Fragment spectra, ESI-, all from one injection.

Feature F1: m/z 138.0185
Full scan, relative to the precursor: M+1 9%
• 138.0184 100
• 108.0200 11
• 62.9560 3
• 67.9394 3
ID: Reads as inorganic or metal-containing ion. A better scan would help confirm this. Elutes at 862 s. Energy setting: 21.5.

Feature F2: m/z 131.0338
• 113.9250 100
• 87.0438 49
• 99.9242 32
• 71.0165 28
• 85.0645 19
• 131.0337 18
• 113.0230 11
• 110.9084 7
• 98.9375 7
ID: Losses from the precursor: CO2 to 87.0438. The spectrum may be mixed. Elutes at 862 s. Energy setting: 21.5.

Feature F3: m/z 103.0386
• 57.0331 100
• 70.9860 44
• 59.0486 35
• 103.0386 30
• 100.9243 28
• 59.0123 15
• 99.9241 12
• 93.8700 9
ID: Losses from the precursor: CO2 to 59.0486, CH2O2 to 57.0331. The spectrum may be mixed. Elutes at 862 s. Energy setting: 21.5.

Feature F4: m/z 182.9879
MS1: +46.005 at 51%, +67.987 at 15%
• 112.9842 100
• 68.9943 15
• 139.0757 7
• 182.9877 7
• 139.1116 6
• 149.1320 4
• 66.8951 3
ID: Reads as inorganic or metal-containing ion. A better scan would help confirm this. Elutes at 861 s. Energy setting: 21.5.

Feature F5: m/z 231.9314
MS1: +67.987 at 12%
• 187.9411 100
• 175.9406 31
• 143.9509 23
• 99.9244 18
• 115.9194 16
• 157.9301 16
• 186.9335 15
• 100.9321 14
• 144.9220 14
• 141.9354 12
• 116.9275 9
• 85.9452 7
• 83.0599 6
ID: Reads as inorganic or metal-containing ion. Elutes at 861 s. Energy setting: 21.5.

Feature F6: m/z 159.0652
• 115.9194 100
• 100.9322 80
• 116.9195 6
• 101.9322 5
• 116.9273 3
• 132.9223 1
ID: Reads as inorganic or metal-containing ion. The spectrum may be mixed. Elutes at 862 s. Energy setting: 21.5.

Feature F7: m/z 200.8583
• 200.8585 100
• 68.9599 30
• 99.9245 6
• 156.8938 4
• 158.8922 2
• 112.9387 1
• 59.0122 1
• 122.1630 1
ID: Reads as inorganic or metal-containing ion. A better scan would help confirm this. Elutes at 860 s. Energy setting: 21.5.

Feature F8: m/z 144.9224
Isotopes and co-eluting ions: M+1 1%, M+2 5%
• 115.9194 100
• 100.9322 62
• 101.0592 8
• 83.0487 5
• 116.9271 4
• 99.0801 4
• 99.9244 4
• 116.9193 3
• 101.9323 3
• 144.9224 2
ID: Reads as inorganic or metal-containing ion. Elutes at 861 s. Energy setting: 21.5.

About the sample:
Organism or sample type: Solanum lycopersicum
MS platform: Thermo Q Exactive Plus Orbitrap
Material: roots
Strain: Moneymaker
Treatment: hypoxia (48 h waterlogging)
Extract: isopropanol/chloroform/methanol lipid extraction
Method: C30 reversed phase, negative mode
Sample: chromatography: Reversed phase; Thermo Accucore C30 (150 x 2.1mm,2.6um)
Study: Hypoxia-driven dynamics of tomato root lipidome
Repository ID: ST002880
